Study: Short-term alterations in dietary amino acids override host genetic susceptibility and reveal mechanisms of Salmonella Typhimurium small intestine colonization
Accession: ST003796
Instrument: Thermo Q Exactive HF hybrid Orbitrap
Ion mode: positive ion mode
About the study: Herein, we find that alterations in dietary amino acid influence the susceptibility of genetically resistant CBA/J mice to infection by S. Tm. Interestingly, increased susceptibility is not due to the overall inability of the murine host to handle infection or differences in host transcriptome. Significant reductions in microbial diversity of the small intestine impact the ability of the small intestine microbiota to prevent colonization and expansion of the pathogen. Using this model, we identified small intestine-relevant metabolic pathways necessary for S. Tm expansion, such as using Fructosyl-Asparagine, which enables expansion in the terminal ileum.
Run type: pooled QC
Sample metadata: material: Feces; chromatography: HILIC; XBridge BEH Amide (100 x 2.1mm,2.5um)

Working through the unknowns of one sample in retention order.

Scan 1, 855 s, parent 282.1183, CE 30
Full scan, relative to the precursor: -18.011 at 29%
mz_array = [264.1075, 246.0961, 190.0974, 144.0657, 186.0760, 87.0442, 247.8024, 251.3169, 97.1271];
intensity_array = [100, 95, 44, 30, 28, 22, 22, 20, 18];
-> Composition C10H20NO8+; not identified further. This scan alone may not settle the call.

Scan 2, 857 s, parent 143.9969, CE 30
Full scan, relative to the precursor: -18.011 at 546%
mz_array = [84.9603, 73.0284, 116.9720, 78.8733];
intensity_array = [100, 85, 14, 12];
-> Likely inorganic or metal-containing ion.

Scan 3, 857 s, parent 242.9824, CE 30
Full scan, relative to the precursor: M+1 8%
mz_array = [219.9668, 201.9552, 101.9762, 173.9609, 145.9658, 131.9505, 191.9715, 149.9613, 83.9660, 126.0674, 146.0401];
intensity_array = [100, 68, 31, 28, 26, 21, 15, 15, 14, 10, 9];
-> Likely inorganic or metal-containing ion.

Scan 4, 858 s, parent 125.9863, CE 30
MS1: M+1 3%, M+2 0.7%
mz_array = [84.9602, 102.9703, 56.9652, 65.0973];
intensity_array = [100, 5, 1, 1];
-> Probably not a sample metabolite as such: calcium adduct ion, CaC3H4NO2+.

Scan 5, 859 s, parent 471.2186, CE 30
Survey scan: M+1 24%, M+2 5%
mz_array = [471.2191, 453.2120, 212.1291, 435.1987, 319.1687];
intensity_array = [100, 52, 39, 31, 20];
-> Tentative composition C18H35N2O12+. This scan alone may not settle the call.

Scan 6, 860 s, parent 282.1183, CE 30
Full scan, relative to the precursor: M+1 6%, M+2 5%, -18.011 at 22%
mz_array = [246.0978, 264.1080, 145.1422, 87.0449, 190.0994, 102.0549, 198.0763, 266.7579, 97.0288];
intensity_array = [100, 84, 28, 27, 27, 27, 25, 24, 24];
ann = ["C10H16NO6+ (loss of 2 H2O)", "C10H18NO7+ (loss of H2O)", "", "C4H7O2+", "", "C4H8NO2+", "C9H12NO4+ (loss of CH8O4)", "", "C5H5O2+"]
-> Tentative composition C10H20NO8+.
Candidates for C10H19NO8 [M+H]+, with the chance of each: Pangamic Acid, CN(C)CC(=O)OCC(O)C(O)C(O)C(O)C(=O)O: 0.17; CC(O)C(NCC(=O)C(O)C(O)C(O)CO)C(=O)O: 0.05; other: 0.78

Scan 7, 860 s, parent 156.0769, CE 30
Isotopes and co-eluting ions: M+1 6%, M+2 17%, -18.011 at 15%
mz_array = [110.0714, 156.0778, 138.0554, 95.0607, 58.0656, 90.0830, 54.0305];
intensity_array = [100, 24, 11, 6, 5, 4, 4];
ann = ["C5H8N3+ (loss of CH2O2)", "precursor", "", "C5H7N2+ (loss of CH3NO2)", "C3H8N+ (loss of C3H2N2O2)", "", ""]
-> [M+H]+ of C6H9N3O2; a weak lead is histidine, NC(Cc1c[nH]cn1)C(=O)O or something close to it. Likely class: Carboxylic acids and derivatives.
Candidates for C6H9N3O2 [M+H]+, with the chance of each: histidine, NC(Cc1c[nH]cn1)C(=O)O: 0.45; other: 0.55

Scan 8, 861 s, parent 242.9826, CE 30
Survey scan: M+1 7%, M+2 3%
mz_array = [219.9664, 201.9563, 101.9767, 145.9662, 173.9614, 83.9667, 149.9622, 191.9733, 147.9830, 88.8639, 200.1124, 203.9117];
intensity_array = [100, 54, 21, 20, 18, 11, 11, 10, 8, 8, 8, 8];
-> Likely inorganic or metal-containing ion.

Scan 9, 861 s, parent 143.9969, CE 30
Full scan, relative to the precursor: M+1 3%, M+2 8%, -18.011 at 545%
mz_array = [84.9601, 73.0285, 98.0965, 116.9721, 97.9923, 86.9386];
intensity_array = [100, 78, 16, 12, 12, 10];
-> Mass differences fit CH2O2 to 97.9923.

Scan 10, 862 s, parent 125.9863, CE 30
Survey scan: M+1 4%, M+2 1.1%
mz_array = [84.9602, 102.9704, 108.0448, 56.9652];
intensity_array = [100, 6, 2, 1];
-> Probably not a sample metabolite as such: calcium adduct ion, CaC3H4NO2+.

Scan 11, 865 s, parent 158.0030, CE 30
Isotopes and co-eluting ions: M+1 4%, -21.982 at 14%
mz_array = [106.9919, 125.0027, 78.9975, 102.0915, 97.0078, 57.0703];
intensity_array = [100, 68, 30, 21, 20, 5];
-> Unknown.

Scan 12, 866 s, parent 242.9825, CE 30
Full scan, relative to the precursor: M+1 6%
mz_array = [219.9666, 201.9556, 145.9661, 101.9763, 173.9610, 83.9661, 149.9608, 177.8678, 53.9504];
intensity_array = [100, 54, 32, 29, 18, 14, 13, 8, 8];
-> Likely inorganic or metal-containing ion.

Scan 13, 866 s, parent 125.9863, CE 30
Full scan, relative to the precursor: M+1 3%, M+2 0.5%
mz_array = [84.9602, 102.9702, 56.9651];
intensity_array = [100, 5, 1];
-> Probably not a sample metabolite as such: calcium adduct ion, CaC3H4NO2+.

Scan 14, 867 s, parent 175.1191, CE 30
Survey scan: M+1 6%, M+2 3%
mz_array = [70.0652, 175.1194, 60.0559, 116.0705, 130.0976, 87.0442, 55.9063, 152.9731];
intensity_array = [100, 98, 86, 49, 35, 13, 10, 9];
ann = ["C4H8N+", "precursor", "", "C5H10NO2+ (loss of CH5N3)", "C5H12N3O+ (loss of CH3NO)", "C4H7O2+ (loss of C2H8N4)", "", ""]
-> Tentatively Arginine, NC(N)=NCCCC(N)C(=O)O (C6H14N4O2, [M+H]+). Likely class: Carboxylic acids and derivatives.
Candidates for C6H14N4O2 [M+H]+, with the chance of each: Arginine, NC(N)=NCCCC(N)C(=O)O: 0.68; other: 0.32

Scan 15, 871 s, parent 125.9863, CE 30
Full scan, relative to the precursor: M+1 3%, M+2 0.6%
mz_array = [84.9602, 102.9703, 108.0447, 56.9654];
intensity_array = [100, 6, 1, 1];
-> Probably not a sample metabolite as such: calcium adduct ion, CaC3H4NO2+.
